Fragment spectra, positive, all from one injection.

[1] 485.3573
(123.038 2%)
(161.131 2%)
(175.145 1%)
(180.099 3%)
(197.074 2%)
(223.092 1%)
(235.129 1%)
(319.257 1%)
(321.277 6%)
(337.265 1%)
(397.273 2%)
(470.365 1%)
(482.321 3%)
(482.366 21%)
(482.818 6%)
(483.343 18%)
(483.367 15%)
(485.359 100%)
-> By mass alone: 161.131 C12H17+. Retention 6.4 min.

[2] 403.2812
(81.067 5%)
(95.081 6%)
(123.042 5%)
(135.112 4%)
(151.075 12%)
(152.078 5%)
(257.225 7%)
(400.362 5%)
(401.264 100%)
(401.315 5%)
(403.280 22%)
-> Best ion formula, uncertain: C23H40NaO4+. This scan alone may not settle the call. Retention 6.5 min.

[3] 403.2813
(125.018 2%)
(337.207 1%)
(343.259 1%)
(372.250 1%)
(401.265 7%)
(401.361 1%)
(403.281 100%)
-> Mass differences fit C2H4O2 to 343.259. Ion C23H40NaO4+, likely [M+Na]+ of C23H40O4; structure open. Retention 6.7 min.

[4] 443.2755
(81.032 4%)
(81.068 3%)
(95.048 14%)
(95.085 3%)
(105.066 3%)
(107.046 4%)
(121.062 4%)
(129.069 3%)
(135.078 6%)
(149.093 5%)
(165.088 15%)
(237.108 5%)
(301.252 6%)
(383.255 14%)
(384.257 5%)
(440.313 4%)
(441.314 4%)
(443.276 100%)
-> Ion C25H40NaO5+, likely [M+Na]+ of C25H40O5; structure open. Retention 7.0 min.

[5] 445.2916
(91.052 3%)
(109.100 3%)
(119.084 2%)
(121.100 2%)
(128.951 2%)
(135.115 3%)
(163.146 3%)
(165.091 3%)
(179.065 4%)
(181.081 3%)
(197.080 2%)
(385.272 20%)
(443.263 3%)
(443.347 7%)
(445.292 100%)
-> By mass alone: 163.146 C12H19+, 135.115 C10H15+, 121.100 C9H13+, 119.084 C9H11+, 109.100 C8H13+. Retention 7.2 min.

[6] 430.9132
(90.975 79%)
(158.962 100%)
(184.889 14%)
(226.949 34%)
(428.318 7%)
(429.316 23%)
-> Reads as salt cluster ion (C6H6O12Na7+). Retention 7.8 min.

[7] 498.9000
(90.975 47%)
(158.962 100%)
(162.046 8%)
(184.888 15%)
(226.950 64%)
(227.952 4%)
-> Reads as salt cluster ion (C7H3O10F6Na6+). Retention 7.9 min.

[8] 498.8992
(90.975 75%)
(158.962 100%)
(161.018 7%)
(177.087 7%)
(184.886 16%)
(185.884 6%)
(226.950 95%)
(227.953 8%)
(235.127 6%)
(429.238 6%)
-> Reads as salt cluster ion (C7H3O10F6Na6+). Retention 7.9 min.

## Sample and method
Source: Homo sapiens
MS platform: maXis
Study design: NIST research grade test materials of homogenized human fecal material from vegan and omnivore donors, in lyophilized and aqueous forms, were analysed by LC-MS in positive mode. Each sample was run in triplicate injections alongside blanks and pooled QC mixes.
Run details: method: positive polarity, maXis Q-TOF; material: homogenized human fecal material
Dataset: NIST Human Fecal Material Standards Positive Polarity Q-TOF
